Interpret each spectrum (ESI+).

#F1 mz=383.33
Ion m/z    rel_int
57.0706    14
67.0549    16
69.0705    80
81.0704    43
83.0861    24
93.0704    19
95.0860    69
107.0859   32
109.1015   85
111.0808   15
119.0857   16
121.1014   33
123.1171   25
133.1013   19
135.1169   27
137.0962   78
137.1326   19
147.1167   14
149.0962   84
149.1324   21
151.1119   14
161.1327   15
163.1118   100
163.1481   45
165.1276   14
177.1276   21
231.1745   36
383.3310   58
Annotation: By mass alone: 165.1276 C11H17O+, 163.1481 C12H19+, 163.1118 C11H15O+, 161.1327 C12H17+, 151.1119 C10H15O+, 149.1324 C11H17+, 149.0962 C10H13O+, 137.1326 C10H17+, 137.0962 C9H13O+, 123.1171 C9H15+, 119.0857 C9H11+, 111.0808 C7H11O+, 109.1015 C8H13+, 107.0859 C8H11+, 95.0860 C7H11+, 93.0704 C7H9+, 83.0861 C6H11+, 81.0704 C6H9+, 69.0705 C5H9+. Formula: undetermined. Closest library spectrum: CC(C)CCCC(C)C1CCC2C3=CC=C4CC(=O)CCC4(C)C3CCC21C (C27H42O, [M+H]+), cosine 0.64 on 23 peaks; too weak to name it. RT 8.2 min.

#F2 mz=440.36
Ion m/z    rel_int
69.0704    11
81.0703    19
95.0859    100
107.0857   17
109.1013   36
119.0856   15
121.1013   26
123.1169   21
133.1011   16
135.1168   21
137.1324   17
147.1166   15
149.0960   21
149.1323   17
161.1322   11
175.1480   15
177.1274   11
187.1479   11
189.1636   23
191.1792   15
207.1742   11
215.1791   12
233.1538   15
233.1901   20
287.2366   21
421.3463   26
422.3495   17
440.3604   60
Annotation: Ion C30H47O2+, likely [M+H]+ of C30H46O2; structure open. What was isolated is the M+1 isotope of that ion. RT 8.3 min.

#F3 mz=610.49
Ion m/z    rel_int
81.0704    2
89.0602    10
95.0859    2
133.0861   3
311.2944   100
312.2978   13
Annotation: By mass alone: 89.0602 C4H9O2+. Formula: undetermined. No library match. RT 8.3 min.

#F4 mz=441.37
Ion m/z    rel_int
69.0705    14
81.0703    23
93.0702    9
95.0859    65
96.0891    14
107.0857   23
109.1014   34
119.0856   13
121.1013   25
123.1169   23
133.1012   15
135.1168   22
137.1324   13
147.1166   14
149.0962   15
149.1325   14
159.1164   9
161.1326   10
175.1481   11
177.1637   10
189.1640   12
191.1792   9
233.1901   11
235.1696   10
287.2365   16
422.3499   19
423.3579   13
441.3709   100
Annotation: By mass alone: 161.1326 C12H17+, 159.1164 C12H15+, 149.1325 C11H17+, 149.0962 C10H13O+, 137.1324 C10H17+, 123.1169 C9H15+, 119.0856 C9H11+, 109.1014 C8H13+, 107.0857 C8H11+, 95.0859 C7H11+, 93.0702 C7H9+, 81.0703 C6H9+, 69.0705 C5H9+. Formula: undetermined. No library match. RT 8.3 min.

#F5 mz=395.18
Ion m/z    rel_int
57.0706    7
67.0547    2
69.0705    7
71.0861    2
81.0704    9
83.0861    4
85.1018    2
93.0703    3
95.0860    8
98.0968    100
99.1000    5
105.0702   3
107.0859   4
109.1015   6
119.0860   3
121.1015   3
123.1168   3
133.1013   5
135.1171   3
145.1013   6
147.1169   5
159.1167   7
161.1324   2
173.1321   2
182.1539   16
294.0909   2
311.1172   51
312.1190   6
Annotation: By mass alone: 159.1167 C12H15+, 109.1015 C8H13+, 98.0968 C6H12N+, 95.0860 C7H11+, 81.0704 C6H9+, 69.0705 C5H9+. Formula: undetermined. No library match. RT 8.2 min.

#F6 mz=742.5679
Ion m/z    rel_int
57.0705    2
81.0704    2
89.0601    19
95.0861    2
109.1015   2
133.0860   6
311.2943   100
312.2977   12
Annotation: By mass alone: 89.0601 C4H9O2+. Possible markers: 89.0601 (polyethylene glycol unit). Formula: undetermined. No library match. RT 8.3 min.

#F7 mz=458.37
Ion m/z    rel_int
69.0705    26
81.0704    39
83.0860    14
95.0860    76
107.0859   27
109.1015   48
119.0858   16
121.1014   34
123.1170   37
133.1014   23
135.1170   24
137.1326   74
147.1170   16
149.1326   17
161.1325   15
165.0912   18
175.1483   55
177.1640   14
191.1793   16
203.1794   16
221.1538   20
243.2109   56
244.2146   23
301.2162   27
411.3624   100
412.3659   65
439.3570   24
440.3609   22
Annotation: Best ion formula, uncertain: C30H49O3+. What was isolated is the M+1 isotope of that ion. RT 8.3 min.

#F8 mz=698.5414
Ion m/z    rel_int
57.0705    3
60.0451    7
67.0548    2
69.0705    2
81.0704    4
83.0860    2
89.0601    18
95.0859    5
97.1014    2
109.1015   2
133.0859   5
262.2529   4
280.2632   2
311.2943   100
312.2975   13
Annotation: By mass alone: 89.0601 C4H9O2+, 60.0451 C2H6NO+. Possible markers: 89.0601 (polyethylene glycol unit). Formula: undetermined. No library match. RT 8.3 min.

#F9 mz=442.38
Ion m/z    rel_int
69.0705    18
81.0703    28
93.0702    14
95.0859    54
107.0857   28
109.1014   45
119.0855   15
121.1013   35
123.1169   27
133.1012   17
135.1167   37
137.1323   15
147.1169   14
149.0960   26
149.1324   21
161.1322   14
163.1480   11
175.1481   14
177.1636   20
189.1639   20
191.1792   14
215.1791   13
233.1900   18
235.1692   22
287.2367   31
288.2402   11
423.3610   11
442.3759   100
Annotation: By mass alone: 163.1480 C12H19+, 161.1322 C12H17+, 149.1324 C11H17+, 149.0960 C10H13O+, 137.1323 C10H17+, 123.1169 C9H15+, 119.0855 C9H11+, 109.1014 C8H13+, 107.0857 C8H11+, 95.0859 C7H11+, 93.0702 C7H9+, 81.0703 C6H9+, 69.0705 C5H9+. Formula: undetermined. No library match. RT 8.3 min.

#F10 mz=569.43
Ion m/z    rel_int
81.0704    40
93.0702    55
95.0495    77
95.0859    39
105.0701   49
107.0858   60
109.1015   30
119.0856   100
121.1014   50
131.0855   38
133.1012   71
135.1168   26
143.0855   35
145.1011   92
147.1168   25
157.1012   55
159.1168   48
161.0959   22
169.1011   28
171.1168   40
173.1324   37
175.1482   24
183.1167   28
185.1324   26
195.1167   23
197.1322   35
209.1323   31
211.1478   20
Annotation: By mass alone: 173.1324 C13H17+, 171.1168 C13H15+, 169.1011 C13H13+, 159.1168 C12H15+, 157.1012 C12H13+, 143.0855 C11H11+, 131.0855 C10H11+, 119.0856 C9H11+, 109.1015 C8H13+, 107.0858 C8H11+, 105.0701 C8H9+, 95.0859 C7H11+, 95.0495 C6H7O+, 93.0702 C7H9+, 81.0704 C6H9+. Formula: undetermined. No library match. RT 8.3 min.

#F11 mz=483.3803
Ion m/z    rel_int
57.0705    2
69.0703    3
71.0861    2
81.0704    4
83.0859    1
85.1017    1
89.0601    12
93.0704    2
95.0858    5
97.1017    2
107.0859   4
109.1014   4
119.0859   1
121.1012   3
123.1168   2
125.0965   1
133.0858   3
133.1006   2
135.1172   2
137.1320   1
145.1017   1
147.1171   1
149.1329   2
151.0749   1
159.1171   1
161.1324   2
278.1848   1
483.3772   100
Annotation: By mass alone: 161.1324 C12H17+, 159.1171 C12H15+, 149.1329 C11H17+, 125.0965 C8H13O+, 123.1168 C9H15+, 119.0859 C9H11+, 109.1014 C8H13+, 107.0859 C8H11+, 97.1017 C7H13+, 95.0858 C7H11+, 93.0704 C7H9+, 89.0601 C4H9O2+, 85.1017 C6H13+, 83.0859 C6H11+, 81.0704 C6H9+, 71.0861 C5H11+, 69.0703 C5H9+, 57.0705 C4H9+. Possible markers: 89.0601 (polyethylene glycol unit). Formula: undetermined. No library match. RT 8.3 min.

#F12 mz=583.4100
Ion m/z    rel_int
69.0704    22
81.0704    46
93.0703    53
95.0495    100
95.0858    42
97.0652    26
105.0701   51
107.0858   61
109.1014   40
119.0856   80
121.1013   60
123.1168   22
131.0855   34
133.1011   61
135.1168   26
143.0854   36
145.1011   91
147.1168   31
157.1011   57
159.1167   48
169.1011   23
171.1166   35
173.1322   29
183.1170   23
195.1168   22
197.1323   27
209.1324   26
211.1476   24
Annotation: By mass alone: 173.1322 C13H17+, 171.1166 C13H15+, 169.1011 C13H13+, 159.1167 C12H15+, 157.1011 C12H13+, 143.0854 C11H11+, 131.0855 C10H11+, 123.1168 C9H15+, 119.0856 C9H11+, 109.1014 C8H13+, 107.0858 C8H11+, 105.0701 C8H9+, 97.0652 C6H9O+, 95.0858 C7H11+, 95.0495 C6H7O+, 93.0703 C7H9+, 81.0704 C6H9+, 69.0704 C5H9+. Formula: undetermined. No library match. RT 8.3 min.

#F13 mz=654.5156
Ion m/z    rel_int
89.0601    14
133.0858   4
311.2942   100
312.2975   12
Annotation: By mass alone: 89.0601 C4H9O2+. Formula: undetermined. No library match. RT 8.3 min.

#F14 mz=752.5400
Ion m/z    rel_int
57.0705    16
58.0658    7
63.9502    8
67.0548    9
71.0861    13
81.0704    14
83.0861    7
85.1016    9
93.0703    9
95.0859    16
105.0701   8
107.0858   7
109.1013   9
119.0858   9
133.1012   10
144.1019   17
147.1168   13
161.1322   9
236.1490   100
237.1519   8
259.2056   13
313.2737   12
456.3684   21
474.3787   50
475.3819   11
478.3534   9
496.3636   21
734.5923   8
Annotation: By mass alone: 161.1322 C12H17+, 144.1019 C7H14NO2+, 119.0858 C9H11+, 109.1013 C8H13+, 107.0858 C8H11+, 105.0701 C8H9+, 95.0859 C7H11+, 93.0703 C7H9+, 85.1016 C6H13+, 83.0861 C6H11+, 81.0704 C6H9+, 71.0861 C5H11+, 67.0548 C5H7+, 58.0658 C3H8N+, 57.0705 C4H9+. Formula: undetermined. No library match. RT 8.2 min.

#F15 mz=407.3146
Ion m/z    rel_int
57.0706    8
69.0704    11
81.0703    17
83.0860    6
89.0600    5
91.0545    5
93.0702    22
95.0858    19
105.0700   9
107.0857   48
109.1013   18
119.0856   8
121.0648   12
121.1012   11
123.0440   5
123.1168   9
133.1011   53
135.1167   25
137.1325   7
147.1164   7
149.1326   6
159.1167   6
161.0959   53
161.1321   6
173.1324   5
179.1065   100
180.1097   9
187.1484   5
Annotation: By mass alone: 173.1324 C13H17+, 161.1321 C12H17+, 159.1167 C12H15+, 149.1326 C11H17+, 137.1325 C10H17+, 123.1168 C9H15+, 123.0440 C7H7O2+, 121.0648 C8H9O+, 119.0856 C9H11+, 109.1013 C8H13+, 107.0857 C8H11+, 105.0700 C8H9+, 95.0858 C7H11+, 93.0702 C7H9+, 91.0545 C7H7+, 83.0860 C6H11+, 81.0703 C6H9+, 69.0704 C5H9+. Formula: undetermined. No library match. RT 8.3 min.

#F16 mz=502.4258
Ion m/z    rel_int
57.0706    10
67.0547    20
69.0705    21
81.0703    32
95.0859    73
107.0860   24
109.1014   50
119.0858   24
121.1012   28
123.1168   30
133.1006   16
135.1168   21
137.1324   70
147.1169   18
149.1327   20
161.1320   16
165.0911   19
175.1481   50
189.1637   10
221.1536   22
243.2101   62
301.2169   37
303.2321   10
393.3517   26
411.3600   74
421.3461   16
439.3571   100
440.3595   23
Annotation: By mass alone: 161.1320 C12H17+, 149.1327 C11H17+, 137.1324 C10H17+, 123.1168 C9H15+, 119.0858 C9H11+, 109.1014 C8H13+, 107.0860 C8H11+, 95.0859 C7H11+, 81.0703 C6H9+, 69.0705 C5H9+, 67.0547 C5H7+. Formula: undetermined. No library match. RT 8.3 min.

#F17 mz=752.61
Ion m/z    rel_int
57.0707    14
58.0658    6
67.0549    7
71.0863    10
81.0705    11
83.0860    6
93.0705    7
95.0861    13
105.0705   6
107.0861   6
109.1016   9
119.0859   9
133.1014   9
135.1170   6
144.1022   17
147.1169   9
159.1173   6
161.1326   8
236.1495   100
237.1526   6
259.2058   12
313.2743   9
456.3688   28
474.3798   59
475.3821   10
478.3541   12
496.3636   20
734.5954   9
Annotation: By mass alone: 161.1326 C12H17+, 159.1173 C12H15+, 144.1022 C7H14NO2+, 119.0859 C9H11+, 109.1016 C8H13+, 107.0861 C8H11+, 105.0705 C8H9+, 95.0861 C7H11+, 93.0705 C7H9+, 83.0860 C6H11+, 81.0705 C6H9+, 67.0549 C5H7+. Formula: undetermined. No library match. RT 8.2 min.

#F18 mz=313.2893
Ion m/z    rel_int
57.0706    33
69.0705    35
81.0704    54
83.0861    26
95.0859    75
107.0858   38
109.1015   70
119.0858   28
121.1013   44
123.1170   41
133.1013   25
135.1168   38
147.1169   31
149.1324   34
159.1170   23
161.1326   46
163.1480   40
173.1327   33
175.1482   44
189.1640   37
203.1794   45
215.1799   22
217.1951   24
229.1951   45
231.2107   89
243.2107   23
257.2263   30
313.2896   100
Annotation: By mass alone: 173.1327 C13H17+, 163.1480 C12H19+, 161.1326 C12H17+, 159.1170 C12H15+, 149.1324 C11H17+, 123.1170 C9H15+, 119.0858 C9H11+, 109.1015 C8H13+, 107.0858 C8H11+, 95.0859 C7H11+, 83.0861 C6H11+, 81.0704 C6H9+, 69.0705 C5H9+. Formula: undetermined. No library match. RT 8.2 min.

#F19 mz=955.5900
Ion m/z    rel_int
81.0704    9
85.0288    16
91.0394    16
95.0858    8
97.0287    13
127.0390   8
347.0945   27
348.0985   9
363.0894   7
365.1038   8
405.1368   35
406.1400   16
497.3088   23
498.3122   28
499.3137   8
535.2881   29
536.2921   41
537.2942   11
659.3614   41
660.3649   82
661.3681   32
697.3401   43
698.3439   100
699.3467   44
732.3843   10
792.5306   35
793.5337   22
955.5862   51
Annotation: By mass alone: 127.0390 C6H7O3+, 97.0287 C5H5O2+, 95.0858 C7H11+, 91.0394 C3H7O3+, 85.0288 C4H5O2+, 81.0704 C6H9+. Formula: undetermined. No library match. RT 8.2 min.

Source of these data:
Organism: Euphorbiaceae
MS platform: Q-Exactive Plus
Study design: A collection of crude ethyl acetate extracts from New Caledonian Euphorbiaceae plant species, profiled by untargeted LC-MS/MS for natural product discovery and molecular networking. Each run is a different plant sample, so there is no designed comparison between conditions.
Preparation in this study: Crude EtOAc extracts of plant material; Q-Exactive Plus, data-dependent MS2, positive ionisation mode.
Extract: ethyl acetate
Material: plant crude extract
Setting: New Caledonia
Method: Q-Exactive Plus, ddMS2, positive mode
Data set: New Caledonian Euphorbiaceae part1
